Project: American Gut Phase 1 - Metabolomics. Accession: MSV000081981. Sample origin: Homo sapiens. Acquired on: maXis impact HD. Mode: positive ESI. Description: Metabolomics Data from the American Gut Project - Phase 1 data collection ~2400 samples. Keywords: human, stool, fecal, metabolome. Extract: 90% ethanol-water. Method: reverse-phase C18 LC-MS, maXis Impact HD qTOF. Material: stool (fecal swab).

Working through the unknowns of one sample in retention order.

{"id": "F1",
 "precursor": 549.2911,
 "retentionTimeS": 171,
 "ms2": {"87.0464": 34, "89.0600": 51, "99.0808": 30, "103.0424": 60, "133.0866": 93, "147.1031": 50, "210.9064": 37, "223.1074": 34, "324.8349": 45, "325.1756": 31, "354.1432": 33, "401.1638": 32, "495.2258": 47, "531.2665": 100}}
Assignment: Fragments with one fitting formula: 99.0808 C6H11O+, 89.0600 C4H9O2+. Possible markers: 89.0600 (polyethylene glycol unit).

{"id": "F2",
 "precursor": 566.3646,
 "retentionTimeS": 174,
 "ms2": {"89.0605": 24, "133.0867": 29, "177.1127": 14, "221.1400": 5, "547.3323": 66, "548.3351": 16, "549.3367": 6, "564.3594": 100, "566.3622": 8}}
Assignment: Fragments with one fitting formula: 89.0605 C4H9O2+. Possible markers: 89.0605 (polyethylene glycol unit).

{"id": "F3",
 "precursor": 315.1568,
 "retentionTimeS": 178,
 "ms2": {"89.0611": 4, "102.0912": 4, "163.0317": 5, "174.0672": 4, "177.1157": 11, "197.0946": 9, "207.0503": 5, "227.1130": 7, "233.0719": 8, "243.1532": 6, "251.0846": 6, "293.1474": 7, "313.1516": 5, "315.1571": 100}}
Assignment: Ion formula probably C19H23O4+. A better scan would help confirm this.

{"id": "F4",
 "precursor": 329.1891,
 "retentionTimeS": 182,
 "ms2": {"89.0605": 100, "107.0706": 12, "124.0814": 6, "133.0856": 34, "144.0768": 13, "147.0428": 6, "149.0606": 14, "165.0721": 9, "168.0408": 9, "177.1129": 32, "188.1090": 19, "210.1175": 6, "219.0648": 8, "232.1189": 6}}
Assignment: Fragments with one fitting formula: 107.0706 C4H11O3+, 89.0605 C4H9O2+. Possible markers: 89.0605 (polyethylene glycol unit).

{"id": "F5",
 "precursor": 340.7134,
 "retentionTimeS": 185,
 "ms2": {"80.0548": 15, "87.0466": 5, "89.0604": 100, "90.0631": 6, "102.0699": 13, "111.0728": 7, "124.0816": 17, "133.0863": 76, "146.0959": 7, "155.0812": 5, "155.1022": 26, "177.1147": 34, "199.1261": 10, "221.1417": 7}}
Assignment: Fragments with one fitting formula: 89.0604 C4H9O2+. Possible markers: 89.0604 (polyethylene glycol unit).

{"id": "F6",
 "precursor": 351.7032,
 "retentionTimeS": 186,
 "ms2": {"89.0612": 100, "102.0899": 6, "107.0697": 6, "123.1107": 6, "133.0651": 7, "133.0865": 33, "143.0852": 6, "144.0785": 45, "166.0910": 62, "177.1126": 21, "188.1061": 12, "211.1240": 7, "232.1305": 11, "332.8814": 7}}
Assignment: Fragments with one fitting formula: 143.0852 C11H11+, 107.0697 C4H11O3+.

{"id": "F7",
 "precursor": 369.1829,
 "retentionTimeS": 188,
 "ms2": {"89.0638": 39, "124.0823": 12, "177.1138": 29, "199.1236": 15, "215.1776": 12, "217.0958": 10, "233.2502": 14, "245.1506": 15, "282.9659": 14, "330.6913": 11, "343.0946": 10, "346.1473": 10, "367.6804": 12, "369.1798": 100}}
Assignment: Ion formula probably C21H25N2O4+. A better scan would help confirm this.

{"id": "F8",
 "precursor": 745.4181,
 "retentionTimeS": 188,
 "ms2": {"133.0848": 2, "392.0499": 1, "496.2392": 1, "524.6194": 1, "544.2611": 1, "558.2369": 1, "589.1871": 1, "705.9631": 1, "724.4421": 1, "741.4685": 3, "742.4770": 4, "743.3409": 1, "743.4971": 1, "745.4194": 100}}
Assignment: Ion formula probably C32H66NaO17+. A better scan would help confirm this.

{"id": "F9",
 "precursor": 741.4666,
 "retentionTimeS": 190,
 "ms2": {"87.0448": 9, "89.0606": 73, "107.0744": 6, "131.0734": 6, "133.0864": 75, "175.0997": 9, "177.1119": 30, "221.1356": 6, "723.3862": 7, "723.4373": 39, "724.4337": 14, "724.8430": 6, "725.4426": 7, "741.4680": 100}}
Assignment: Fragments with one fitting formula: 87.0448 C4H7O2+.

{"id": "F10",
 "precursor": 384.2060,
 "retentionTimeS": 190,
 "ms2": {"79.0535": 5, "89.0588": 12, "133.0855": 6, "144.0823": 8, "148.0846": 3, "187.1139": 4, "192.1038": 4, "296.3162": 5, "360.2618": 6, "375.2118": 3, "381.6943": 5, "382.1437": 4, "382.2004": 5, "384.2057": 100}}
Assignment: Fragments with one fitting formula: 89.0588 C4H9O2+, 79.0535 C6H7+. Possible markers: 89.0588 (polyethylene glycol unit).

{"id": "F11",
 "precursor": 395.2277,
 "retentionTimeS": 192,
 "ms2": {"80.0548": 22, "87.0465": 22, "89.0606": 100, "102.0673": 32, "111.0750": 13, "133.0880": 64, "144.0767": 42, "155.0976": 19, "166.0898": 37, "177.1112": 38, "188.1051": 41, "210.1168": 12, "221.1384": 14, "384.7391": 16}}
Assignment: No annotation.

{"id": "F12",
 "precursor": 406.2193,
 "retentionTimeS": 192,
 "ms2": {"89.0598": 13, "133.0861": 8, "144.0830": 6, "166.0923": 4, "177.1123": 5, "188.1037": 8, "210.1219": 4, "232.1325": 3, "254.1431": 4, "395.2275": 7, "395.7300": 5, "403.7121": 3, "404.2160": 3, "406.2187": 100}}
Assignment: Likely magnesium adduct ion: MgC16H35N4O4Cl+.

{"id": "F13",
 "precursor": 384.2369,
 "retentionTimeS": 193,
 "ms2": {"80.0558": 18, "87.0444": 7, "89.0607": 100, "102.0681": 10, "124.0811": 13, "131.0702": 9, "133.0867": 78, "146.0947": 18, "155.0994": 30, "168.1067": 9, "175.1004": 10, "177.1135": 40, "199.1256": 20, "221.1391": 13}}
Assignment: Ion formula probably C20H34NO6+. A better scan would help confirm this.

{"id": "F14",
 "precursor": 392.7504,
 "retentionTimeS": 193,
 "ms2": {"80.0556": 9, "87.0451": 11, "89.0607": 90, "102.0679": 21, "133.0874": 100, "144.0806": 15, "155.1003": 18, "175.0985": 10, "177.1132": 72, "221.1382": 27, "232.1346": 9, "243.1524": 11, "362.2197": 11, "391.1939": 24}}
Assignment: Fragments with one fitting formula: 144.0806 C10H10N+.

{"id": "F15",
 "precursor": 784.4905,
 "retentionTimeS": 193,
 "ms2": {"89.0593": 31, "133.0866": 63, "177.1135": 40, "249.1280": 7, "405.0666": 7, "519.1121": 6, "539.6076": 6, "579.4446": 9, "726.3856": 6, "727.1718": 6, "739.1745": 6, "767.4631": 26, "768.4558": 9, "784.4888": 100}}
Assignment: Ion formula probably C34H74NO18+. Class: Organooxygen compounds.
Assigned peaks: m/z 784.4888 C34H74NO18+ precursor | m/z 768.4558 C33H70NO18+ (CH4 lost) | m/z 767.4631 C34H71O18+ (NH3 lost) | m/z 579.4446 C31H63O9+ | m/z 249.1280 C18H17O+ | m/z 177.1135 C11H15NO+• | m/z 89.0593 C4H9O2+

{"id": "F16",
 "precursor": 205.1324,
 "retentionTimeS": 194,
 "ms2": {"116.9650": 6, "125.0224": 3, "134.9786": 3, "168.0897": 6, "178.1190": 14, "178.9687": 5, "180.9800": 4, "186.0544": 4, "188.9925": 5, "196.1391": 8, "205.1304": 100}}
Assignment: Ion formula C10H18N2NaO+; adduct and structure open. A better scan would help confirm this.

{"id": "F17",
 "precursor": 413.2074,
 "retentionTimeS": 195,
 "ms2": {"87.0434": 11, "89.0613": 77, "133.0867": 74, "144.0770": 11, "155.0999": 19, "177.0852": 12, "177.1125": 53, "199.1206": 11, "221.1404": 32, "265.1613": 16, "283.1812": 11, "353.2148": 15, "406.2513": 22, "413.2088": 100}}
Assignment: Fragments with one fitting formula: 87.0434 C4H7O2+.

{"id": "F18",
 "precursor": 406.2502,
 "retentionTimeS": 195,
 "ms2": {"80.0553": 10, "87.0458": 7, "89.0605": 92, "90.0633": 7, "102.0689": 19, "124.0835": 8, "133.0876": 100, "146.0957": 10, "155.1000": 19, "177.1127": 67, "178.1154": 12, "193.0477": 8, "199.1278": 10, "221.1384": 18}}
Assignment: Fragments with one fitting formula: 146.0957 C10H12N+, 89.0605 C4H9O2+. Possible markers: 89.0605 (polyethylene glycol unit).

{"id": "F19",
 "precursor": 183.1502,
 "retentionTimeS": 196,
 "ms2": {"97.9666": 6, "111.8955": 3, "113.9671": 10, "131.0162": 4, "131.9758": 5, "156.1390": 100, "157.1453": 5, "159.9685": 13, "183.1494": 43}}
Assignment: Likely formula C10H18N2O ([M+H]+, ion C10H19N2O+).
Assigned peaks: m/z 183.1494 C10H19N2O+ precursor | m/z 156.1390 C9H18NO+ (HCN lost)

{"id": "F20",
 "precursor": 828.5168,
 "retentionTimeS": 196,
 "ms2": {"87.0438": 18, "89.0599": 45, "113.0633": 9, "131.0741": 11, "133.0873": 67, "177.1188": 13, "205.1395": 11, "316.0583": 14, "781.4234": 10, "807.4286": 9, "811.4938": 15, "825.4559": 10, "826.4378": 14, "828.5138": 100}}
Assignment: Ion formula probably C36H78NO19+.

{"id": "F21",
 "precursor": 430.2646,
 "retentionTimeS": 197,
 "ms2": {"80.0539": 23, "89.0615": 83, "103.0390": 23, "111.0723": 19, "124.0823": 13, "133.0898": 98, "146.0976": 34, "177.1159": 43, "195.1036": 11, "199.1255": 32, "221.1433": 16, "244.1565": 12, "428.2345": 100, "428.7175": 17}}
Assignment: Ion formula probably C18H40NO10+. A better scan would help confirm this. Some main peaks are unassigned, so the spectrum may be mixed.

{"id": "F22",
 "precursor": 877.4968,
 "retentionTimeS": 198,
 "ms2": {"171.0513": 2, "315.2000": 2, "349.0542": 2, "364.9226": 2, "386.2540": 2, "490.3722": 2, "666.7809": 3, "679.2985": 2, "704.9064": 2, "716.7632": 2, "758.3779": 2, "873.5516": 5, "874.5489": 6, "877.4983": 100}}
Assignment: Ion formula probably C38H78NaO20+. This ion alone may not settle the call.

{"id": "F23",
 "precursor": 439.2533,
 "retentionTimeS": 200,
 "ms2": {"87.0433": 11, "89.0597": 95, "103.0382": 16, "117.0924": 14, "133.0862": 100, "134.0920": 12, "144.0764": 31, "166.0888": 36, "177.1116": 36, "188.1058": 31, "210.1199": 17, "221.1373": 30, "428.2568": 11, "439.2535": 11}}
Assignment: Ion formula probably C20H39O10+. This ion alone may not settle the call.
Assigned peaks: m/z 439.2535 C20H39O10+ precursor | m/z 221.1373 C10H21O5+ | m/z 177.1116 C8H17O4+ | m/z 103.0382 C4H7O3+ | m/z 89.0597 C4H9O2+ | m/z 87.0433 C4H7O2+

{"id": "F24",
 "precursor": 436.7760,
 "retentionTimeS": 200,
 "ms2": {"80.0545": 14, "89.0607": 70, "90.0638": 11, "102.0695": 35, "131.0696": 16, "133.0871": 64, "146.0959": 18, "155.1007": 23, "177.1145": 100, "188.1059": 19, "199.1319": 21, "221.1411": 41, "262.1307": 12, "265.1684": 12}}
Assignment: Fragments with one fitting formula: 146.0959 C10H12N+.

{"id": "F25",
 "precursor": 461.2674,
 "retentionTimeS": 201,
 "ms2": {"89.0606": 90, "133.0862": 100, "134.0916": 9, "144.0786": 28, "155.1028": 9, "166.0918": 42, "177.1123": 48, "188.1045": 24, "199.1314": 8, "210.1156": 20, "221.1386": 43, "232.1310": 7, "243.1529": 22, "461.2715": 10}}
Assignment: No confident match or formula.

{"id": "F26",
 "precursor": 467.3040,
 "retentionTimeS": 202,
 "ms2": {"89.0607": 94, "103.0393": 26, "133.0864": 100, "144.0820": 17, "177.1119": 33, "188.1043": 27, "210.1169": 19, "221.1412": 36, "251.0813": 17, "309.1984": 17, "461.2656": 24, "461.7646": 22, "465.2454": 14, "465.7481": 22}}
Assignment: Fragments with one fitting formula: 103.0393 C4H7O3+.

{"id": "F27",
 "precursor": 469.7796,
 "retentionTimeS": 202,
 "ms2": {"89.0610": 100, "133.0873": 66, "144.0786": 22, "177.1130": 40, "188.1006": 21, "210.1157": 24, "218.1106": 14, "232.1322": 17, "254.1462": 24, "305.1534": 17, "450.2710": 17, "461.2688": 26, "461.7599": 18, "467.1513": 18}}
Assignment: Unknown.

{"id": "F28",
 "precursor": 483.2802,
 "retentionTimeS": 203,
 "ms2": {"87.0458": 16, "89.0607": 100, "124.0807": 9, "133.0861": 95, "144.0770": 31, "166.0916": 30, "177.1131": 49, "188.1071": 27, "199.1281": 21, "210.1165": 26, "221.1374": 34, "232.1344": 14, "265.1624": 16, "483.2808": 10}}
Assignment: Ion formula probably C22H43O11+. This ion alone may not settle the call.

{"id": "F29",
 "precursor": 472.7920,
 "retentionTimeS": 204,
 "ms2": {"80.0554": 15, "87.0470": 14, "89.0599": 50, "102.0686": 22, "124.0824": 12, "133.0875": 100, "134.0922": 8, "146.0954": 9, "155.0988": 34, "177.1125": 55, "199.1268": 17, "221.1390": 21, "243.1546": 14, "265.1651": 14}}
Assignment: Fragments with one fitting formula: 146.0954 C10H12N+, 89.0599 C4H9O2+. Possible markers: 89.0599 (polyethylene glycol unit).
